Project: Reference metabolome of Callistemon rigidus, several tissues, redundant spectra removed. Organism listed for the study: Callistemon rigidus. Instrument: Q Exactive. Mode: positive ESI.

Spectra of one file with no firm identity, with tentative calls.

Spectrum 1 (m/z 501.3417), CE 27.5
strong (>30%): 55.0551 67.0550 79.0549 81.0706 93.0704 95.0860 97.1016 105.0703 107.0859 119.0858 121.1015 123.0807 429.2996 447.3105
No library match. Tentative formulas, best first: C27H49O8+ 0.66. If right, neutral C27H48O8, [M+H]+. Neutral losses: 3 H2O to 447.3105. Fragments with one fitting formula: 123.0807 C8H11O+, 119.0858 C9H11+, 107.0859 C8H11+, 105.0703 C8H9+, 95.0860 C7H11+, 93.0704 C7H9+, 81.0706 C6H9+, 79.0549 C6H7+.

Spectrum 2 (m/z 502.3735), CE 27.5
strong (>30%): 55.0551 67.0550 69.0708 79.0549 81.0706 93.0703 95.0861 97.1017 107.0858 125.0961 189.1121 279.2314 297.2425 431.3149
C27H52NO7+; most likely C27H48O7 as [M+NH4]+. No structure assigned.

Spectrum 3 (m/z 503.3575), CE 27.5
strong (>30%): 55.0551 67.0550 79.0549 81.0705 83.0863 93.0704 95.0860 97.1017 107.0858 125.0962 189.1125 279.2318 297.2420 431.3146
C27H51O8+; most likely C27H50O8 as [M+H]+. No structure assigned.

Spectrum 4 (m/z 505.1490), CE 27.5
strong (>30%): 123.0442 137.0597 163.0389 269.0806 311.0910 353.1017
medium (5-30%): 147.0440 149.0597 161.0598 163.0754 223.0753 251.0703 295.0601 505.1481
C28H25O9+; most likely C28H24O9 as [M+H]+. No structure assigned.

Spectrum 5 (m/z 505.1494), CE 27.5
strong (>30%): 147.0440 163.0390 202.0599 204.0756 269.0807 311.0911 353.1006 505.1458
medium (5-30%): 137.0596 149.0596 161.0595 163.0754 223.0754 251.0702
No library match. Tentative formulas, best first: C25H27N2NaO6P+ 0.27.

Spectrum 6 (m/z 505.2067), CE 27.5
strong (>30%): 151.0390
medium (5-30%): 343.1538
Ion formula probably C26H33O10+.

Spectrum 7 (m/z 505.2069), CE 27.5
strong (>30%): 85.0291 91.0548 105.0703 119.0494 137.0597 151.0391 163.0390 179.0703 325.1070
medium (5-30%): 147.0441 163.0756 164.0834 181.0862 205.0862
Ion formula probably C26H33O10+.

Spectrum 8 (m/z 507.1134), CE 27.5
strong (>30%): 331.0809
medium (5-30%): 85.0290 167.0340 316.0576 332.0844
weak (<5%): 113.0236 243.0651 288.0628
C23H23O13+; most likely C23H22O13 as [M+H]+. No structure assigned.
Ranked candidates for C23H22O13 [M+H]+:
- 7-GlcA tricin, COc1cc(-c2cc(=O)c3c(O)cc(OC4OC(C(=O)O)C(O)C(O)C4O)cc3o2)cc(OC)c1O 0.13
- not listed 0.87

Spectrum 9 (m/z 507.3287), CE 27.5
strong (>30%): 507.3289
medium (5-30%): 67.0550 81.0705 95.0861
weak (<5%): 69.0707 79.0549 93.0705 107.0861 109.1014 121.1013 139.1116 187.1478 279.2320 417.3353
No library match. No confident formula. Fragments with one fitting formula: 139.1116 C9H15O+, 121.1013 C9H13+, 109.1014 C8H13+, 107.0861 C8H11+, 95.0861 C7H11+, 93.0705 C7H9+, 81.0705 C6H9+, 79.0549 C6H7+.

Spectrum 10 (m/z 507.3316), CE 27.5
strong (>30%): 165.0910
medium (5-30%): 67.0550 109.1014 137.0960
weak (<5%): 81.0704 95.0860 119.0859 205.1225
Ion formula probably C29H47O7+.

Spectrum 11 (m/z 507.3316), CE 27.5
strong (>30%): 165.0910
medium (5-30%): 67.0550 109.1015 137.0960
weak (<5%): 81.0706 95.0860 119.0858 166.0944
Ion formula probably C29H47O7+.

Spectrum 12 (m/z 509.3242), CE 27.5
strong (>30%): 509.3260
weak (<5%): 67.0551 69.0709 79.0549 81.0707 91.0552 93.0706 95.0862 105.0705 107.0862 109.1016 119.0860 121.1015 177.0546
Ion formula probably C30H46NaO5+.

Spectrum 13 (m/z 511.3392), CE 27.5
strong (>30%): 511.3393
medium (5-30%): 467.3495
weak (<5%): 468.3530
Tentatively Asiatic Acid, CC1CCC2(C(=O)O)CCC3(C)C(=CCC4C5(C)CC(O)C(O)C(C)(CO)C5CCC43C)C2C1C or a related isomer (C30H48O5, [M+Na]+).
Ranked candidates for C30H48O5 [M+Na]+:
- Asiatic Acid, CC1CCC2(C(=O)O)CCC3(C)C(=CCC4C5(C)CC(O)C(O)C(C)(CO)C5CCC43C)C2C1C 0.48
- bayogenin, CC1(C)CCC2(C(=O)O)CCC3(C)C(=CCC4C5(C)CC(O)C(O)C(C)(CO)C5CCC43C)C2C1 0.17
- euscaphic acid, CC1CCC2(C(=O)O)CCC3(C)C(=CCC4C5(C)CC(O)C(O)C(C)(C)C5CCC43C)C2C1(C)O 0.10
- uncaric acid, CC1CCC2(C(=O)O)CCC3(C)C(=CCC4C5(C)CCC(O)C(C)(C)C5C(O)CC43C)C2C1(C)O 0.10
- arjunic acid, CC1(C)CCC2(C(=O)O)CCC3(C)C(=CCC4C5(C)CC(O)C(O)C(C)(C)C5CCC43C)C2C1O 0.03
- not listed 0.12

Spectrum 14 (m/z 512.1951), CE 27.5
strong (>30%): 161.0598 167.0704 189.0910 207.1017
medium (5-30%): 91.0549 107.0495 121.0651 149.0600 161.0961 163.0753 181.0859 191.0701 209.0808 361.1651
Ion formula probably C24H34NO9S+.

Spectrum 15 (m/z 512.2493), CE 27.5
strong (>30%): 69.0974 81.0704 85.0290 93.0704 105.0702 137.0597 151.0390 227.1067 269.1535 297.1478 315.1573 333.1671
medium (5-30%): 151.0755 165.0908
Ion formula probably C25H38NO10+.

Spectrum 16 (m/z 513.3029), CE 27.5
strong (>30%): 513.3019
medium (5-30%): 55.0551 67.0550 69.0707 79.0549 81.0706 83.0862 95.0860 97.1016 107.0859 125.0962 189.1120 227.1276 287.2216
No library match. No confident formula. Fragments with one fitting formula: 125.0962 C8H13O+, 107.0859 C8H11+, 97.1016 C7H13+, 95.0860 C7H11+, 83.0862 C6H11+, 79.0549 C6H7+.

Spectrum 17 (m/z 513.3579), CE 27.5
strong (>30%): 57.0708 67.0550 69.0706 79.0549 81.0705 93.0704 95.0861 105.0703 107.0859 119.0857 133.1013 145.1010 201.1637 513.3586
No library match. No confident formula. Fragments with one fitting formula: 145.1010 C11H13+, 133.1013 C10H13+, 119.0857 C9H11+, 107.0859 C8H11+, 95.0861 C7H11+, 93.0704 C7H9+, 81.0705 C6H9+, 79.0549 C6H7+.

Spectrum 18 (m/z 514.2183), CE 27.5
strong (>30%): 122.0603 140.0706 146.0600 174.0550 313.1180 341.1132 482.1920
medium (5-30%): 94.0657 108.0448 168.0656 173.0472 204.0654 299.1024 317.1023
Ion formula probably C26H32N3O8+.

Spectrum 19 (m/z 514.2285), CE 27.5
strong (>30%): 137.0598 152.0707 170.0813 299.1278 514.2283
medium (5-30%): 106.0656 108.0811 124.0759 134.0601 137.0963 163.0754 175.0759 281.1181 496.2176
Ion formula probably C24H36NO11+.
Ranked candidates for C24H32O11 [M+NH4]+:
- COc1cc(C(CCO)C(OC2OC(CO)C(O)C(O)C2O)c2ccc(O)c(OC)c2)ccc1O 0.15
- COc1cc(C(OC2C(O)C(CO)OC(OC)C2O)C(CO)Oc2ccccc2OC)ccc1O 0.06
- not listed 0.79

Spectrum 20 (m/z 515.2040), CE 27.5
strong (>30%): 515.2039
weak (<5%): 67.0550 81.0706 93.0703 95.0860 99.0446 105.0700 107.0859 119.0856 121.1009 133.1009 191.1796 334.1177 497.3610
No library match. Tentative formulas, best first: C24H36O10P+ 0.55; C29H32NaO7+ 0.32. If right, neutral C24H35O10P, [M+H]+. Fragments with one fitting formula: 121.1009 C9H13+, 119.0856 C9H11+, 107.0859 C8H11+, 105.0700 C8H9+, 99.0446 C5H7O2+, 95.0860 C7H11+, 93.0703 C7H9+, 81.0706 C6H9+.

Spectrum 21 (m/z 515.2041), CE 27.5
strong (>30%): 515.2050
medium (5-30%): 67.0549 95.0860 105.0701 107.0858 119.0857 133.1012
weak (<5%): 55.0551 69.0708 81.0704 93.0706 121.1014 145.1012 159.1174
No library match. Tentative formulas, best first: C24H36O10P+ 0.54; C29H32NaO7+ 0.17. If right, neutral C24H35O10P, [M+H]+. Fragments with one fitting formula: 159.1174 C12H15+, 145.1012 C11H13+, 133.1012 C10H13+, 119.0857 C9H11+, 107.0858 C8H11+, 105.0701 C8H9+, 95.0860 C7H11+, 81.0704 C6H9+.

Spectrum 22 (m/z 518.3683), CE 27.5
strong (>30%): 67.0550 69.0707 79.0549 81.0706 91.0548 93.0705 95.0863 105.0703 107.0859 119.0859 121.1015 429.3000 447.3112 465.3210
Ion formula probably C27H52NO8+.

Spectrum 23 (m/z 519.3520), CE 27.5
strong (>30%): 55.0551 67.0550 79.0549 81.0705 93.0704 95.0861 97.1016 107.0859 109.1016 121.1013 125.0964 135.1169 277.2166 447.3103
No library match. No confident formula. Fragments with one fitting formula: 135.1169 C10H15+, 121.1013 C9H13+, 107.0859 C8H11+, 97.1016 C7H13+, 95.0861 C7H11+, 93.0704 C7H9+, 81.0705 C6H9+, 79.0549 C6H7+.

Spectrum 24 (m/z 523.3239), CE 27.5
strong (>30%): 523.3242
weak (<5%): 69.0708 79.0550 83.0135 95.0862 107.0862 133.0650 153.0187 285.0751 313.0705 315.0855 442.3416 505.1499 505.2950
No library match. No confident formula. Fragments with one fitting formula: 107.0862 C8H11+, 95.0862 C7H11+.

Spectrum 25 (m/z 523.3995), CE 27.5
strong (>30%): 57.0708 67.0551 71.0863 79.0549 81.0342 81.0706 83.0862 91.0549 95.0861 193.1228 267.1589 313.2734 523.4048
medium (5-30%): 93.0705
C31H55O6+; most likely C31H54O6 as [M+H]+. No structure assigned.

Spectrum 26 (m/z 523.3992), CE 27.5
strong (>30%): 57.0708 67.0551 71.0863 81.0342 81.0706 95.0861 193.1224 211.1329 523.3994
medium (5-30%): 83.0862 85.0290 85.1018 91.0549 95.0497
Ion formula probably C31H55O6+.

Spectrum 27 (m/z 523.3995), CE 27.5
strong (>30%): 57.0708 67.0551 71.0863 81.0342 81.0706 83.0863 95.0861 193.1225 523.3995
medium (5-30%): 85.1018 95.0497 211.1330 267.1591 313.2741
Ion formula probably C31H55O6+.

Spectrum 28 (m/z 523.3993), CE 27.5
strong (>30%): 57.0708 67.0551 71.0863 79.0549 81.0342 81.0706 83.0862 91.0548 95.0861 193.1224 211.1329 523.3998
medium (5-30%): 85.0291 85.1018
Ion formula probably C31H55O6+.

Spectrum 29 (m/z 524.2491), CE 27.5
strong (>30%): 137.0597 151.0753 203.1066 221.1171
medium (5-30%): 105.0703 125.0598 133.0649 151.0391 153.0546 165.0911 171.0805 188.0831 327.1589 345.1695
Tentatively COc1cc(C2OC(c3ccc(OC4OC(CO)C(O)C(O)C4O)c(OC)c3)C(C)C2C)ccc1O or a related isomer (C26H34O10, [M+NH4]+).
Ranked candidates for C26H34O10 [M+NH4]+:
- COc1cc(C2OC(c3ccc(OC4OC(CO)C(O)C(O)C4O)c(OC)c3)C(C)C2C)ccc1O 0.27
- not listed 0.73
